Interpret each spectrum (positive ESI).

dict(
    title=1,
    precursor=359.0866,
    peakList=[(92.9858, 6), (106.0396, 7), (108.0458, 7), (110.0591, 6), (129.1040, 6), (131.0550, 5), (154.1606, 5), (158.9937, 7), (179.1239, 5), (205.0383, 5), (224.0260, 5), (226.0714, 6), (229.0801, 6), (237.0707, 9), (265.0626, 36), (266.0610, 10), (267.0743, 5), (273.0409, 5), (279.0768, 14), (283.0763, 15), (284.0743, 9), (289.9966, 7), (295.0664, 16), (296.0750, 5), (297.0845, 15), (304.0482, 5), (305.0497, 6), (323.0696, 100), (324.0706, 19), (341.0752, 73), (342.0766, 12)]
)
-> Ion formula probably C17H15N2O7+. This scan alone may not settle the call. Retention 2.6 min.

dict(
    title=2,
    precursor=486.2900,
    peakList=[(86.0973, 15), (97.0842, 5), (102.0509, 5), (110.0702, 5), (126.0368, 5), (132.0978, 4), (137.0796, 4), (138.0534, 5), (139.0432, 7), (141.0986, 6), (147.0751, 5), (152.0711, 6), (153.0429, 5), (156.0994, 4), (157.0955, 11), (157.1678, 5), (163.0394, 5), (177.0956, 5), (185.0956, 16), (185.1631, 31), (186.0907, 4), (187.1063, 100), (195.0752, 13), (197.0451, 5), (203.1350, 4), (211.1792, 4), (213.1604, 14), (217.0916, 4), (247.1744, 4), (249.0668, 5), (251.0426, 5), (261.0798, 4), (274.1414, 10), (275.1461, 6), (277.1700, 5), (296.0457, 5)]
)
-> Ion formula probably C22H40N5O7+. (p = 0.52). Retention 3.0 min.
Peak assignments: 110.0702 C5H8N3+ | 137.0796 C5H13O4+ | 138.0534 C7H8NO2+ | 147.0751 C5H11N2O3+ | 157.0955 C7H13N2O2+ | 185.0956 C13H13O+ | 185.1631 C10H21N2O+ | 186.0907 C12H12NO+ | 187.1063 C8H15N2O3+ | 195.0752 C9H11N2O3+ | 211.1792 C12H23N2O+ | 217.0916 C7H13N4O4+ | 247.1744 C10H23N4O3+
Ranked candidates for C22H39N5O7 [M+H]+: CC(C)CC(NC(=O)C(N)C(C)C)C(=O)NC(CO)C(=O)N1CCCC1C(=O)NC(C)C(=O)O (10%) | other (90%)

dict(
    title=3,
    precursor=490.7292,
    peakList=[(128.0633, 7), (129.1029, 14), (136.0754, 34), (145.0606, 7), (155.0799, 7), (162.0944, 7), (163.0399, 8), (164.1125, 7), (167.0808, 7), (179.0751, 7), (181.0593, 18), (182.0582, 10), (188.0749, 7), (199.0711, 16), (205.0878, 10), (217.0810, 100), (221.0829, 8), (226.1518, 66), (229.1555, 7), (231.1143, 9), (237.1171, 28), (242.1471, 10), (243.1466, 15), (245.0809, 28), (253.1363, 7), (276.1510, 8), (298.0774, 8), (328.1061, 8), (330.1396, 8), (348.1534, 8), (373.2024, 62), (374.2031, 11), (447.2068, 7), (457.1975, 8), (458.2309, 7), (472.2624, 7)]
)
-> Low-mass fragments fit 167.0808 C8H11N2O2+, 136.0754 C8H10NO+. No formula scored well. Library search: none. Retention 3.0 min.

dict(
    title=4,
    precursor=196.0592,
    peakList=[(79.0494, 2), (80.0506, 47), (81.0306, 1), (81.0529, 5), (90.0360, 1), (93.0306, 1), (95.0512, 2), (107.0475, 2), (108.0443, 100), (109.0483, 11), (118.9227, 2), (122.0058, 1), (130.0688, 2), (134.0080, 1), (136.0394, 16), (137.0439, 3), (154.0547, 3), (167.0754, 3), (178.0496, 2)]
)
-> Likely N-Acetyl Mesalazine, CC(=O)Nc1ccc(O)c(C(=O)O)c1 (C9H9NO4, [M+H]+). This scan alone may not settle the call. (p = 0.82). Retention 3.0 min.
Peak assignments: 108.0443 C6H6NO+ | 136.0394 C7H6NO2+
Ranked candidates for C9H9NO4 [M+H]+: N-Acetyl Mesalazine, CC(=O)Nc1ccc(O)c(C(=O)O)c1 (82%) | other (18%)

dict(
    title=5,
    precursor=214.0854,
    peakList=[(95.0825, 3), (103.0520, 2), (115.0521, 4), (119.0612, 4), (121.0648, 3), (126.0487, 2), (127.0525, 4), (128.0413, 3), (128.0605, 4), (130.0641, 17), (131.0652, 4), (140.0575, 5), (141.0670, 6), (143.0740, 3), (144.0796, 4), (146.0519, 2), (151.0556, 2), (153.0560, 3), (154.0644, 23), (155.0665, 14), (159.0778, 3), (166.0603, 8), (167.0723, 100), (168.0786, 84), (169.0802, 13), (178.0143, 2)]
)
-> Ion formula probably C13H12NO2+. This ion alone may not settle the call. (p = 0.55). Retention 3.1 min.
Peak assignments: 130.0641 C9H8N+ | 154.0644 C11H8N+ | 167.0723 C12H9N+•

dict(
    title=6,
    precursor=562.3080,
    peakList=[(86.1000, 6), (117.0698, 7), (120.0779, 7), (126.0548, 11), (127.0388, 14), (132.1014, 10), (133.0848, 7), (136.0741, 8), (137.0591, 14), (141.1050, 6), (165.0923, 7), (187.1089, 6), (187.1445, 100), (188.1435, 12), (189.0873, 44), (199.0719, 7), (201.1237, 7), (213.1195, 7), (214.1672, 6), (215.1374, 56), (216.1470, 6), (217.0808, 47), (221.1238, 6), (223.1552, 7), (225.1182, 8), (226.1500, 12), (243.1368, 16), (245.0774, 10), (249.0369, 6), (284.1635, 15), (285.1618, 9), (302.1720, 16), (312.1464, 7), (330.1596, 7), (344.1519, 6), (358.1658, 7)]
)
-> Low-mass fragments fit 132.1014 C6H14NO2+, 127.0388 C6H7O3+, 126.0548 C6H8NO2+, 117.0698 C9H9+. No formula scored well. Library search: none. Retention 3.4 min.

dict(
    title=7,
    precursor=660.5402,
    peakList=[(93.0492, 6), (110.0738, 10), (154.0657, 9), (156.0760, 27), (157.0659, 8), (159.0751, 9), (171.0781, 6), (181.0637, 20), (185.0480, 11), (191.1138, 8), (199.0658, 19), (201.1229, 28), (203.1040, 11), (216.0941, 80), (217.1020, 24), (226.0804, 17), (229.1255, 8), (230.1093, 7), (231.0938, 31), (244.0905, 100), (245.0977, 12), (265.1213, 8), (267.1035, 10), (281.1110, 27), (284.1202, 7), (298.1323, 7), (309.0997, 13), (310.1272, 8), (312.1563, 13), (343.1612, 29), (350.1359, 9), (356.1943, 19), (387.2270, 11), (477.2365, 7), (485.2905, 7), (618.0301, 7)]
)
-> Low-mass fragments fit 159.0751 C6H11N2O3+, 156.0760 C6H10N3O2+. No formula scored well. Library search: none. Retention 3.5 min.

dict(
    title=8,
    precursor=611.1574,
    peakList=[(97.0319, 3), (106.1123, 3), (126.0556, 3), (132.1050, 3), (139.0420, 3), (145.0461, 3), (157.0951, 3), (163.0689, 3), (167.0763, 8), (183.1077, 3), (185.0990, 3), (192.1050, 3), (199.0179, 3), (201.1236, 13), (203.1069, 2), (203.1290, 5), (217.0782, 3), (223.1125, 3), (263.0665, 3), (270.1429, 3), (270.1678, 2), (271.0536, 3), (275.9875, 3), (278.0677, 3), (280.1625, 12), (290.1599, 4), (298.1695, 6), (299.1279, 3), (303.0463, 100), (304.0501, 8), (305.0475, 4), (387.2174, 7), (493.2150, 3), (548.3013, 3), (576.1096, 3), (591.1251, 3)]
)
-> Composition C27H31O16+; not identified further. Retention 3.6 min.

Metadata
Listed for the study as a whole: Homo sapiens, Bacteria
MS platform: Orbitrap Fusion
Preparation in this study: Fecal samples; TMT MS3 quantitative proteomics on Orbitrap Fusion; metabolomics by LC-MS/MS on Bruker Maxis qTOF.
Project: UC Severity Multiomics MSV000082094
